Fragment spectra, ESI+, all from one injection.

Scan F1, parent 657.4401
267.1212 100 C14H19O5+
259.1665 69 C17H23O2+
163.1120 60 C11H15O+
323.1818 53
219.1745 49 C15H23O+
471.2334 38 C27H35O7+
415.1772 32 C23H27O7+
527.2934 31 C31H43O7+
107.0493 28 C7H7O+
203.1046 27 C13H15O2+
What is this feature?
Ion formula probably C39H61O8+. Estimated probability 0.58. Eluted at 7.0 min.
Structure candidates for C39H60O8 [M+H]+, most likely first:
CC(C)(C)c1cc(CCC(=O)OCC(CO)(CO)COC(=O)CCc2cc(C(C)(C)C)c(O)c(C(C)(C)C)c2)cc(C(C)(C)C)c1O: 48%
other: 52%

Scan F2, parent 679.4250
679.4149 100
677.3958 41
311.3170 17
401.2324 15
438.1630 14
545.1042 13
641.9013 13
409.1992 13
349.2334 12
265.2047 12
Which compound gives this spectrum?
Ion formula probably C39H60NaO8+. Another ion of the same compound would help confirm this. Eluted at 7.0 min.

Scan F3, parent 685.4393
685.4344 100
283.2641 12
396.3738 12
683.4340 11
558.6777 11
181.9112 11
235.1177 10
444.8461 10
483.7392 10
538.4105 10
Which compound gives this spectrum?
Composition C42H63NaO4P+; not identified further. Another ion of the same compound would help confirm this. Eluted at 7.0 min.

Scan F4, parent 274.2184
258.1861 100 C17H24NO+ (CH4 lost)
274.2153 91 precursor
259.1898 49
230.1522 18 C15H20NO+ (C3H8 lost)
244.1697 16 C16H22NO+ (C2H6 lost)
243.1599 9
231.1595 9
242.1489 7
203.1307 7
260.1951 6
Best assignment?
C18H28NO+; most likely C18H27NO as [M+H]+. No structure assigned. This scan alone may not settle the call. Estimated probability 0.80. Eluted at 7.1 min.
Structure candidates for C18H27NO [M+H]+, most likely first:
5,7-ditert-butyl-2-propan-2-yl-1,3-benzoxazole, CC(C)c1nc2cc(C(C)(C)C)cc(C(C)(C)C)c2o1: 22%
CC(C)(C)c1cc(C2=NCCC2)cc(C(C)(C)C)c1O (in silico): 10%
4,7-ditert-butyl-5-propan-2-ylfuro[2,3-c]pyridine, CC(C)c1nc(C(C)(C)C)c2occc2c1C(C)(C)C: 3%
other: 65%

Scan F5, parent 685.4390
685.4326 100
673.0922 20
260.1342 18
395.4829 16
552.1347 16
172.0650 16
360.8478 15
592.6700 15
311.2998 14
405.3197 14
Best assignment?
Ion formula probably C42H63NaO4P+. Another ion of the same compound would help confirm this. Eluted at 7.1 min.

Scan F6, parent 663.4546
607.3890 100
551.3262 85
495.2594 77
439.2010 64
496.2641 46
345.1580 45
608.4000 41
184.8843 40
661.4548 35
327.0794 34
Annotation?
Composition C42H64O4P+; not identified further. Some main peaks are unassigned, so the spectrum may be mixed. Eluted at 7.2 min.

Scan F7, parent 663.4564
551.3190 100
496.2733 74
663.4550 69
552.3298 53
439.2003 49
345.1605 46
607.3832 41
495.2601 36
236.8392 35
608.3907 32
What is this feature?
Composition C42H64O4P+; not identified further. This scan alone may not settle the call. Some main peaks are unassigned, so the spectrum may be mixed. Eluted at 7.2 min.

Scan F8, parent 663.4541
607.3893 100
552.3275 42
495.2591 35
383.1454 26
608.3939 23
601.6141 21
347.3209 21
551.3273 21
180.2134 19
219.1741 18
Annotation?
Ion formula probably C42H64O4P+. This scan alone may not settle the call. Eluted at 7.3 min.

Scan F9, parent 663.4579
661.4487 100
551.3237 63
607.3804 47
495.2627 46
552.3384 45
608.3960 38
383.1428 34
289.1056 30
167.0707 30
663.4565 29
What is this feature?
Composition C42H64O4P+; not identified further. This scan alone may not settle the call. Eluted at 7.3 min.

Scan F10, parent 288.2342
272.2002 100 C18H26NO+ (CH4 lost)
288.2305 79 precursor
273.2066 59
274.2103 11
230.1551 10 C15H20NO+ (C4H10 lost)
258.1862 9 C17H24NO+ (C2H6 lost)
259.1896 6
245.1746 6
232.1705 5 C15H22NO+ (C4H8 lost)
263.1509 5
Which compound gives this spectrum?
C19H30NO+; most likely C19H29NO as [M+H]+. No structure assigned. Estimated probability 0.75. Eluted at 7.3 min.
Structure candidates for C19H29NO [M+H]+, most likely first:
CC(C)(C)c1cc(C(C)(C)C)c2oc(C(C)(C)C)nc2c1 (in silico): 9%
CC(C)(C)c1cc2c(c(C(C)(C)C)n1)OCC21CCCC1: 4%
other: 87%

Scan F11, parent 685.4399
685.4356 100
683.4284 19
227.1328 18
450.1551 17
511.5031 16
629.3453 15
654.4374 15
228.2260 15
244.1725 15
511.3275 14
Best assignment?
Composition C42H63NaO4P+; not identified further. Another ion of the same compound would help confirm this. Eluted at 7.3 min.

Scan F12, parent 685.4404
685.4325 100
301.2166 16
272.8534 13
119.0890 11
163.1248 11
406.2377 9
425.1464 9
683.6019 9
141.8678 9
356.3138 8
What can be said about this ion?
Ion formula probably C42H63NaO4P+. Another ion of the same compound would help confirm this. Eluted at 7.3 min.

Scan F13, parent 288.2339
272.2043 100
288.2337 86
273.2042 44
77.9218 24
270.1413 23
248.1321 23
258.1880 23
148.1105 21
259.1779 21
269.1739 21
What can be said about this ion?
Ion formula probably C19H30NO+. This scan alone may not settle the call. Some main peaks are unassigned, so the spectrum may be mixed. Eluted at 7.4 min.

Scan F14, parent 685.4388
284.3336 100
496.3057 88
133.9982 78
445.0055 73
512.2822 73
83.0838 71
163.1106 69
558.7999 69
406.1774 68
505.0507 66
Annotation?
Composition C42H63NaO4P+; not identified further. Another ion of the same compound would help confirm this. Eluted at 7.4 min.

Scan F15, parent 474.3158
362.1886 100 C20H29NO3P+
250.0623 100
306.1236 69 C16H21NO3P+
363.1894 34
147.1168 22 C11H15+
174.0295 20 C6H9NO3P+
307.1300 17
230.0914 17 C10H17NO3P+
251.0559 16
472.3719 12
Best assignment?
Ion formula probably C28H45NO3P+. This scan alone may not settle the call. Estimated probability 0.78. Eluted at 7.4 min.
Structure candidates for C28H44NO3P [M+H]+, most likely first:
CC(C)(C)c1ccc(OP(N)(=O)Oc2ccc(C(C)(C)C)cc2C(C)(C)C)c(C(C)(C)C)c1 (in silico): 11%
other: 89%

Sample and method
Acquired on: maXis
Study design: A library of known pharmacologically active compounds was pooled by plate row and analysed by LC-MS/MS to build reference spectra for a spectral library. Each run holds a pool of compounds from one library stock plate, with no biological comparison.
Dose: 10 µM
Run type: standard
Extract: methanol
Dataset: NIH Pharmacologically Active Library
MassIVE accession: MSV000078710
